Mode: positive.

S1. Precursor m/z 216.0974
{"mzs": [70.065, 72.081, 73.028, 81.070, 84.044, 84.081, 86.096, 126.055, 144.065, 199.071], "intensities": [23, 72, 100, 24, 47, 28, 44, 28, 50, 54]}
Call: C8H14N3O4+; most likely C8H13N3O4 as [M+H]+. No structure assigned. It comes off at 0.2 min.
Fragment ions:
  m/z 199.071 C8H11N2O4+ loss of NH3
  m/z 144.065 C6H10NO3+ loss of C2H4N2O
  m/z 126.055 C6H8NO2+ loss of C2H6N2O2
  m/z 86.096 C5H12N+
  m/z 84.081 C5H10N+
  m/z 84.044 C4H6NO+
  m/z 81.070 C6H9+
  m/z 73.028 C3H5O2+
  m/z 72.081 C4H10N+
  m/z 70.065 C4H8N+

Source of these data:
MS platform: Q Exactive
Study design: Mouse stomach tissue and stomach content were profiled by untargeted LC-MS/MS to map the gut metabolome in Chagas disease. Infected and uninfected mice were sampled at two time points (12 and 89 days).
Run details: method: C8 reverse phase, positive ESI, Q Exactive Plus, ddMS2; run type: blank
Data set: Mice GIMap Stomach Positive
